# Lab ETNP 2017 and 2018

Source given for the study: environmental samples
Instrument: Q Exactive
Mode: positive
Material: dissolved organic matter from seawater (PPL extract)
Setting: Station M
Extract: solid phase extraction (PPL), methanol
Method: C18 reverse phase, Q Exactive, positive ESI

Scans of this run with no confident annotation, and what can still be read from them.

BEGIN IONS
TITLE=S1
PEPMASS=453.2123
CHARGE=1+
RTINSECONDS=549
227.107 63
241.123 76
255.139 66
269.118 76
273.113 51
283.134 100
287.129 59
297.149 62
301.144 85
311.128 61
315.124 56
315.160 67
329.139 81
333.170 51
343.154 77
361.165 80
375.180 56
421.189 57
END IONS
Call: Ion formula C23H33O9+; adduct and structure open.
Peak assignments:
  227.107 C15H15O2+
  241.123 C16H17O2+
  255.139 C17H19O2+
  273.113 C16H17O4+
  287.129 C17H19O4+
  301.144 C18H21O4+
  315.160 C19H23O4+
  333.170 C19H25O5+
  343.154 C20H23O5+
  361.165 C20H25O6+
  375.180 C21H27O6+

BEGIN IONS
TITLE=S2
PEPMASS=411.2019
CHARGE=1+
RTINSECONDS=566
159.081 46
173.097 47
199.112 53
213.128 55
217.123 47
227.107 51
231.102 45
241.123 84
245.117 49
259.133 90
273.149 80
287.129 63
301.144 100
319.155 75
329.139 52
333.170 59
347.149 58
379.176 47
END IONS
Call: C21H31O8+; most likely C21H30O8 as [M+H]+. No structure assigned.
Peak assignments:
  159.081 C11H11O+
  173.097 C12H13O+
  199.112 C14H15O+
  213.128 C15H17O+
  217.123 C14H17O2+
  231.102 C14H15O3+
  245.117 C15H17O3+
  259.133 C16H19O3+
  273.149 C17H21O3+
  301.144 C18H21O4+
  319.155 C18H23O5+
  329.139 C19H21O5+
  333.170 C19H25O5+
  347.149 C19H23O6+
  379.176 C20H27O7+

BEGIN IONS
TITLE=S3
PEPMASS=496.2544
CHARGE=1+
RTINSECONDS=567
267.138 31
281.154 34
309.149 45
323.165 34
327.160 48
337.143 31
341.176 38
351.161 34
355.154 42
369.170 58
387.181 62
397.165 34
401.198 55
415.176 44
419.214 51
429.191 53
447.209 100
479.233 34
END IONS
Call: C25H38NO9+; most likely C25H34O9 as [M+NH4]+. No structure assigned.

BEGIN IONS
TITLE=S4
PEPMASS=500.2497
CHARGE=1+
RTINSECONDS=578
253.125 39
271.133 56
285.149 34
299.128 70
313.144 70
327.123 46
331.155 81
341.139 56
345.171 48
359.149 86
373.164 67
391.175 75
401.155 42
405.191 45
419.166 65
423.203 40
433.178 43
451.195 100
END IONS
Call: C24H38NO10+; most likely C24H34O10 as [M+NH4]+. No structure assigned.

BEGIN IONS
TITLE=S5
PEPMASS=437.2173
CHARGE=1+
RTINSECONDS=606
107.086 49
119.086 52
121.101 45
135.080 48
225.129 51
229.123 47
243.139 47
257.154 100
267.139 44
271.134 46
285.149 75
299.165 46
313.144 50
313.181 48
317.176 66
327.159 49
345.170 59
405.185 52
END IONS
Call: Best ion formula, uncertain: C23H33O8+.
Structure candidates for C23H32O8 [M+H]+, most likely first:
  38% COC(=O)C1CC(OC(C)=O)C(=O)C2C1(C)CCC1C(=O)OC(C3CCOC3)CC12C
  62% none of these
Peak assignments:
  107.086 C8H11+
  119.086 C9H11+
  121.101 C9H13+
  135.080 C9H11O+
  225.129 C16H17O+
  229.123 C15H17O2+
  243.139 C16H19O2+
  257.154 C17H21O2+
  271.134 C17H19O3+
  285.149 C18H21O3+
  299.165 C19H23O3+
  313.181 C20H25O3+
  317.176 C19H25O4+
  327.159 C20H23O4+
  345.170 C20H25O5+

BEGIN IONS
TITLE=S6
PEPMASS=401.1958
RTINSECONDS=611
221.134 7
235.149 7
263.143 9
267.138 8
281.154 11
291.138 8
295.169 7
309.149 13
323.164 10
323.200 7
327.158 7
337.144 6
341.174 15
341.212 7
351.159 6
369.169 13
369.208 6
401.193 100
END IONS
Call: Neutral losses: CH4O to 369.169, C2H4O2 to 341.174.

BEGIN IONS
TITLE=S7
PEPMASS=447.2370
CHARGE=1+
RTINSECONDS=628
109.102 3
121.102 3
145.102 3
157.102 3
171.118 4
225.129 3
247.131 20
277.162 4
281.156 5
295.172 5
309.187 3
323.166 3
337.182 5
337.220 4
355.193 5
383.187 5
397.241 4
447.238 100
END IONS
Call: Best ion formula, uncertain: C25H35O7+. A better scan would help confirm this.

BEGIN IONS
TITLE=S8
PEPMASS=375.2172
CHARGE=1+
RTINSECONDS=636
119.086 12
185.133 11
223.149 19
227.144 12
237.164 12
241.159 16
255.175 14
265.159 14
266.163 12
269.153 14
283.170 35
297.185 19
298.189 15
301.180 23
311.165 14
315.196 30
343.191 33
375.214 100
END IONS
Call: Tentative formulas, best first: C22H31O5+ 0.69. If C22H31O5+: assigned ions: 343.191 C21H27O4+, 315.196 C20H27O3+, 311.165 C20H23O3+, 301.180 C19H25O3+, 297.185 C20H25O2+, 283.170 C19H23O2+, 269.153 C18H21O2+, 265.159 C19H21O+, 255.175 C18H23O+, 241.159 C17H21O+, 237.164 C18H21+, 227.144 C16H19O+, 223.149 C17H19+, 185.133 C14H17+, 119.086 C9H11+. Neutral losses: CH4O to 343.191, C2H4O2 to 315.196.
